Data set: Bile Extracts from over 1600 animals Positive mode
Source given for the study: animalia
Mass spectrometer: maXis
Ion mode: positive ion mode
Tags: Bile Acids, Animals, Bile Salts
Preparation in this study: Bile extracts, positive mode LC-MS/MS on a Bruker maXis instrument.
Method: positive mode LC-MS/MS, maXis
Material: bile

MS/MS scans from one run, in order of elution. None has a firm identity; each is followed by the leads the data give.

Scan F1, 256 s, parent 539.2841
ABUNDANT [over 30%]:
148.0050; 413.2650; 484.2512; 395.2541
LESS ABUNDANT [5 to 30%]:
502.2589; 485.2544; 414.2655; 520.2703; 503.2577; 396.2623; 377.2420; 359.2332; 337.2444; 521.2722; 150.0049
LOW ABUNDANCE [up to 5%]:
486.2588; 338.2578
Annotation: [M+Na]+ of C26H45NO7S; a weak lead is Taurocholic acid, CC(CCC(=O)NCCS(=O)(=O)O)C1CCC2C3C(O)CC4CC(O)CCC4(C)C3CC(O)C12C or something close to it. What was isolated is the M+1 isotope of that ion.

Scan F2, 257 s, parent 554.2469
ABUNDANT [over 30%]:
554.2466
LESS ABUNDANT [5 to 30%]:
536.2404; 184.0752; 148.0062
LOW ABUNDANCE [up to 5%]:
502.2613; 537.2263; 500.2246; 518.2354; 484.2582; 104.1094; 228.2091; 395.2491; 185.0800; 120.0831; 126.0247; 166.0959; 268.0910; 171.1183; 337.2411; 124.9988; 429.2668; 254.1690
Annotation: Mass differences fit NH3 to 537.2263, H2O to 536.2404. Small ions: 171.1183 C13H15+. No formula scored well. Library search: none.

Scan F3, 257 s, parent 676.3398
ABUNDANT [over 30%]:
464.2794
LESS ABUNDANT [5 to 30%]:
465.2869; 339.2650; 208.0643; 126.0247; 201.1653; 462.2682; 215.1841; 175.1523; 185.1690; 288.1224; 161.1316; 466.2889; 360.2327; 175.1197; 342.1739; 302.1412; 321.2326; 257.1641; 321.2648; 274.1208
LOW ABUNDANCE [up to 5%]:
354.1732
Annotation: C32H54NO12S+; most likely C32H53NO12S as [M+H]+. No structure assigned.
Peak formulas, by exact mass: m/z 464.2794 C29H38NO4+; m/z 360.2327 C25H30NO+; m/z 321.2648 C17H37O5+; m/z 288.1224 C16H18NO4+; m/z 215.1841 C13H27S+; m/z 208.0643 C7H14NO4S+; m/z 201.1653 C15H21+; m/z 175.1523 C10H23S+; m/z 161.1316 C12H17+
Chance of each structure for C32H53NO12S [M+H]+: 19% CC(CCC(=O)NCCS(=O)(=O)O)C1CCC2C3C(O)CC4CC(OC5OC(C(=O)O)C(O)C(O)C5O)CCC4(C)C3CCC12C (in silico); 81% none of these

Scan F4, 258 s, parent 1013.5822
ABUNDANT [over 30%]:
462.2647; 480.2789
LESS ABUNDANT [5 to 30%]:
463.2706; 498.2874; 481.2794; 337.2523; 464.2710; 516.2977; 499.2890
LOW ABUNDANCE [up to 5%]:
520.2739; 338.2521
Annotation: Ion formula probably C52H89N2O13S2+. This ion alone may not settle the call.
Peak formulas, by exact mass: m/z 462.2647 C29H36NO4+

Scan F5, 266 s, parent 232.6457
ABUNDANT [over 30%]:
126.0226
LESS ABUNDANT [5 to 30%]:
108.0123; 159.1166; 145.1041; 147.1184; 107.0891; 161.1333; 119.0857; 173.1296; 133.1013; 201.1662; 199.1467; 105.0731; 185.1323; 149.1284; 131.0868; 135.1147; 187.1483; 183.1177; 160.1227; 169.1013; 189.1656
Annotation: No formula scored well. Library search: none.

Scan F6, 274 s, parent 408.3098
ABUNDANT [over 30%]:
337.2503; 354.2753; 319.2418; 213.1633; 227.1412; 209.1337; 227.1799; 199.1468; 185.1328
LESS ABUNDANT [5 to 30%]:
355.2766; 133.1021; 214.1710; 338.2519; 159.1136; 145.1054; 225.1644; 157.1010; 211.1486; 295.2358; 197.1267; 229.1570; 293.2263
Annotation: Ion formula probably C24H42NO4+. This scan alone may not settle the call.

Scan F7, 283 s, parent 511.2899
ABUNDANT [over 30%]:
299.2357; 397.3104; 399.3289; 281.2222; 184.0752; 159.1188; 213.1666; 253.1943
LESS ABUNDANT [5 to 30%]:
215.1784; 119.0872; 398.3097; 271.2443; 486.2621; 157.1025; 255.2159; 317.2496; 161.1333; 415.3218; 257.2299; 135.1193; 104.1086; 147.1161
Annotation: Small ions: 161.1333 C12H17+, 157.1025 C12H13+, 104.1086 C5H14NO+. Commonly read as 104.1086 (choline), though other structures fit. No formula scored well. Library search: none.

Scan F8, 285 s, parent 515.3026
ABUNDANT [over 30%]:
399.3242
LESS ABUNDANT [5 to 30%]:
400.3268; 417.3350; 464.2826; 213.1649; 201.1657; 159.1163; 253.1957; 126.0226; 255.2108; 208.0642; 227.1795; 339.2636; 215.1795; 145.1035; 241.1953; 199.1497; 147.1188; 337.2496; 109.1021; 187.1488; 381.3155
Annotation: Ion formula C27H47O7S+; adduct and structure open. Much of the strong signal is not assigned to this ion.

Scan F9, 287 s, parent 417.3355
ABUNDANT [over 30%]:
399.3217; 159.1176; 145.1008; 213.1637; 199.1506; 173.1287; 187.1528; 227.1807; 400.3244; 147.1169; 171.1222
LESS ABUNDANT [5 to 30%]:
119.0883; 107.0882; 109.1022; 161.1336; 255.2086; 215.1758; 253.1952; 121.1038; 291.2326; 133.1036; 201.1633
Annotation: Ion formula C27H45O3+; adduct and structure open. This scan alone may not settle the call.

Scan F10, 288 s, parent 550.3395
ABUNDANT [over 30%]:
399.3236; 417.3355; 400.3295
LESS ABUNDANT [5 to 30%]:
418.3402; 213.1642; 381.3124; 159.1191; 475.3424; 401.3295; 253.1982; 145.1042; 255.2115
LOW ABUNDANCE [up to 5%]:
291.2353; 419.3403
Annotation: Ion formula C27H52NO8S+; adduct and structure open.

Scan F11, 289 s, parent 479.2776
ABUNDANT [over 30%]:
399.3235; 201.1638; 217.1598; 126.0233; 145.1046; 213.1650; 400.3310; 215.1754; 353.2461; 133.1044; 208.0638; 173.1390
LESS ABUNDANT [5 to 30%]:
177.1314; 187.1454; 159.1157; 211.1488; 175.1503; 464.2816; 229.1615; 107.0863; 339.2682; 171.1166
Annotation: Ion formula probably C27H43O5S+. Class: Steroids and steroid derivatives. This scan alone may not settle the call.
Peak formulas, by exact mass: m/z 353.2461 C24H33O2+ (loss of C3H10O3S); m/z 339.2682 C24H35O+ (loss of C3H8O4S); m/z 229.1615 C13H25OS+; m/z 217.1598 C15H21O+; m/z 213.1650 C16H21+; m/z 211.1488 C16H19+; m/z 201.1638 C15H21+; m/z 177.1314 C9H21OS+; m/z 171.1166 C13H15+; m/z 145.1046 C8H17S+; m/z 133.1044 C7H17S+; m/z 107.0863 C8H11+

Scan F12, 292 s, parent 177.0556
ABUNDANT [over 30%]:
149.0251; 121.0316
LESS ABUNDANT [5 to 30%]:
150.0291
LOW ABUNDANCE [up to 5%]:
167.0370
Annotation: Ion formula probably C10H9O3+. This scan alone may not settle the call.
Peak formulas, by exact mass: m/z 149.0251 C8H5O3+ (loss of C2H4)
Chance of each structure for C10H10O4 [M+H-H2O]+: 38% Monoethyl phthalate, CCOC(=O)c1ccccc1C(=O)O; 62% none of these

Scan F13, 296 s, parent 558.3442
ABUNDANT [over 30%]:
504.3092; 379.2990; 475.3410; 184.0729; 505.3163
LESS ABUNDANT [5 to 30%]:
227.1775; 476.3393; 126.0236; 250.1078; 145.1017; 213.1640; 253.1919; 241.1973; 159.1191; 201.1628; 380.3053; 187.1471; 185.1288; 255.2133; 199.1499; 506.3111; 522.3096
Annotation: Small ions: 145.1017 C11H13+. No formula scored well. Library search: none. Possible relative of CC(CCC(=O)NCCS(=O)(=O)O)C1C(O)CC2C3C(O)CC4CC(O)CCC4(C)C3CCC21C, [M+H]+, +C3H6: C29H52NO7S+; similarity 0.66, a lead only.

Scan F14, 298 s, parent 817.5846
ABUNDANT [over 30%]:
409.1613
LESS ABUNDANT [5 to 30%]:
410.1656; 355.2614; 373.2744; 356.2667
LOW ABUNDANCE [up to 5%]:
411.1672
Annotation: Ion formula C48H81O10+; adduct and structure open.

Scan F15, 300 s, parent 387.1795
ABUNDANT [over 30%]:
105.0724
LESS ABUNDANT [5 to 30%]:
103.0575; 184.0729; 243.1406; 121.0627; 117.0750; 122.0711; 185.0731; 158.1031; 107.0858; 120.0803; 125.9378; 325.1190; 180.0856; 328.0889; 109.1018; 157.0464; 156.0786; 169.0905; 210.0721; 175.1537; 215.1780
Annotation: Ion formula C22H27O6+; adduct and structure open. This scan alone may not settle the call. Much of the strong signal is not assigned to this ion.

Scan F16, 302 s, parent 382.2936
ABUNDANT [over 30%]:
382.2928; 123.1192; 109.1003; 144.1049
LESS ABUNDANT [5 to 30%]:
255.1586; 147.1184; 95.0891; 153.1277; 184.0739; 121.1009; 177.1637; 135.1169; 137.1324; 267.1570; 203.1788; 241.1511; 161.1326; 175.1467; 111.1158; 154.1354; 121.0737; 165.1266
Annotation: Ion formula C22H40NO4+; adduct and structure open.
Peak formulas, by exact mass: m/z 382.2928 precursor; m/z 255.1586 C14H23O4+ (loss of C8H17N); m/z 203.1788 C15H23+ (loss of C7H17NO4); m/z 177.1637 C13H21+; m/z 165.1266 C11H17O+; m/z 161.1326 C12H17+; m/z 153.1277 C10H17O+; m/z 147.1184 C11H15+; m/z 137.1324 C10H17+; m/z 135.1169 C10H15+; m/z 121.1009 C9H13+; m/z 111.1158 C8H15+; m/z 109.1003 C8H13+

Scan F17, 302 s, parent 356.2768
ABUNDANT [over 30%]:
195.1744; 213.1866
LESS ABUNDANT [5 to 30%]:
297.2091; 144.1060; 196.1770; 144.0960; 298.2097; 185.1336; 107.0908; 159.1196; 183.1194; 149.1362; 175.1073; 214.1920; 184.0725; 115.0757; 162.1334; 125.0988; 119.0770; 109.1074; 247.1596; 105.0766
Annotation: Ion formula probably C20H38NO4+.
Peak formulas, by exact mass: m/z 297.2091 C17H29O4+ (loss of C3H9N); m/z 213.1866 C13H25O2+ (loss of C7H13NO2); m/z 195.1744 C13H23O+ (loss of C7H15NO3); m/z 185.1336 C14H17+ (loss of C6H21NO4); m/z 115.0757 C6H11O2+

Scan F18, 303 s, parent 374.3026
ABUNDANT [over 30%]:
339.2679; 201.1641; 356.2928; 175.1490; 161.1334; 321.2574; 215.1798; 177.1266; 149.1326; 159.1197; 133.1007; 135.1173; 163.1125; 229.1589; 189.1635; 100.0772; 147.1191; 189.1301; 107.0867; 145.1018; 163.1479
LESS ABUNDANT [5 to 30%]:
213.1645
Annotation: Ion formula probably C24H40NO2+.
Peak formulas, by exact mass: m/z 339.2679 C24H35O+ (loss of H2O + NH3); m/z 321.2574 C24H33+ (loss of 2 H2O + NH3); m/z 229.1589 C16H21O+ (loss of C8H19NO); m/z 215.1798 C16H23+ (loss of C8H17NO2); m/z 213.1645 C16H21+ (loss of C8H19NO2); m/z 201.1641 C15H21+ (loss of C9H19NO2); m/z 189.1635 C14H21+ (loss of C10H19NO2); m/z 177.1266 C12H17O+ (loss of C12H23NO); m/z 175.1490 C13H19+ (loss of C11H21NO2); m/z 163.1479 C12H19+; m/z 163.1125 C11H15O+; m/z 161.1334 C12H17+; m/z 149.1326 C11H17+; m/z 145.1018 C11H13+; m/z 135.1173 C10H15+; m/z 133.1007 C10H13+; m/z 107.0867 C8H11+; m/z 100.0772 C5H10NO+
Chance of each structure: 18% CC(CCC(N)=O)C1CCC2C3CC=C4CC(O)CCC4(C)C3CCC12C as [M+H]+; 5% CC(CCC(N)=O)C1CCC2C3C(O)CC4CC(O)CCC4(C)C3CCC12C as [M+H-H2O]+; 4% CC(CCC(N)=O)C1CCC2C3CC(O)C4CC(O)CCC4(C)C3CCC12C as [M+H-H2O]+ (in silico); 73% none of these

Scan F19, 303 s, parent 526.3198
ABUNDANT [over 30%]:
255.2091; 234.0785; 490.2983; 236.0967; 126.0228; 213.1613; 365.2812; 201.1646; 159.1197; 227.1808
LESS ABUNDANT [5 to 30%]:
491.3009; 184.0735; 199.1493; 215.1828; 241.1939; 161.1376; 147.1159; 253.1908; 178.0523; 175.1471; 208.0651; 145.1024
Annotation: Ion formula C28H48NO6S+; adduct and structure open. Class: Steroids and steroid derivatives.
Peak formulas, by exact mass: m/z 490.2983 C28H44NO4S+ (loss of 2 H2O); m/z 241.1939 C18H25+; m/z 236.0967 C9H18NO4S+; m/z 227.1808 C17H23+; m/z 215.1828 C13H27S+; m/z 208.0651 C7H14NO4S+; m/z 201.1646 C15H21+; m/z 199.1493 C15H19+; m/z 178.0523 C6H12NO3S+; m/z 161.1376 C9H21S+; m/z 159.1197 C9H19S+; m/z 147.1159 C11H15+; m/z 145.1024 C11H13+; m/z 126.0228 C2H8NO3S+

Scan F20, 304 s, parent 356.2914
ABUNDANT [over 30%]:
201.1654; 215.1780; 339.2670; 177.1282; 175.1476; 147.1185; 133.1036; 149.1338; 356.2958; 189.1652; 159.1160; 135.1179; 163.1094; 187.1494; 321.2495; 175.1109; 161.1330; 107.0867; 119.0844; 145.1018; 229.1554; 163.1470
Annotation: Ion formula probably C24H38NO+. Class: Steroids and steroid derivatives. This scan alone may not settle the call.
Peak formulas, by exact mass: m/z 356.2958 precursor; m/z 339.2670 C24H35O+ (loss of NH3); m/z 201.1654 C15H21+ (loss of C9H17NO); m/z 189.1652 C14H21+ (loss of C10H17NO); m/z 187.1494 C14H19+ (loss of C10H19NO); m/z 177.1282 C12H17O+ (loss of C12H21N); m/z 175.1476 C13H19+ (loss of C11H19NO); m/z 175.1109 C12H15O+ (loss of C12H23N); m/z 161.1330 C12H17+ (loss of C12H21NO); m/z 159.1160 C12H15+ (loss of C12H23NO); m/z 149.1338 C11H17+; m/z 147.1185 C11H15+; m/z 145.1018 C11H13+; m/z 135.1179 C10H15+; m/z 107.0867 C8H11+
Chance of each structure: 13% CC(CCC(N)=O)C1CCC2C3C(O)CC4CC(O)CCC4(C)C3CCC12C as [M+H-2H2O]+; 9% CC(CCC(N)=O)C1CCC2C3CC(O)C4CC(O)CCC4(C)C3CCC12C as [M+H-2H2O]+ (in silico); 8% CC(CCC(N)=O)C1CCC2C3=CCC4CC(O)CCC4(C)C3CCC21C as [M+H-H2O]+; 70% none of these

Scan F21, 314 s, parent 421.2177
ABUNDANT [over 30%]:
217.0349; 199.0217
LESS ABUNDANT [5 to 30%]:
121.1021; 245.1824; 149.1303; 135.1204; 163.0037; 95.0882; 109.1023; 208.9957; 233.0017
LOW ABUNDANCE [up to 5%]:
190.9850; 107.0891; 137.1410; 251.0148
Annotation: C21H34NaO7+; most likely C21H34O7 as [M+Na]+. No structure assigned.
Peak formulas, by exact mass: m/z 217.0349 C8H9O7+; m/z 199.0217 C6H8NaO6+; m/z 121.1021 C9H13+; m/z 109.1023 C8H13+

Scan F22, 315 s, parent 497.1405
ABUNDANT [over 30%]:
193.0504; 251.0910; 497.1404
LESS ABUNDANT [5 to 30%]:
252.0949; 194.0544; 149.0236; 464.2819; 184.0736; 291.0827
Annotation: Ion formula probably C24H26NaO10+.
Peak formulas, by exact mass: m/z 497.1404 precursor; m/z 193.0504 C10H9O4+; m/z 149.0236 C8H5O3+
Chance of each structure for C24H26O10 [M+Na]+: 10% CC(O)COC(=O)c1ccc(C(=O)OCCOC(=O)c2ccc(C(=O)OCC(C)O)cc2)cc1; 4% O=C(OCCCO)c1ccc(C(=O)OCCOC(=O)c2ccc(C(=O)OCCCO)cc2)cc1 (in silico); 3% O=C(OCCCO)c1ccccc1C(=O)OCCOC(=O)c1ccccc1C(=O)OCCCO (in silico); 83% none of these
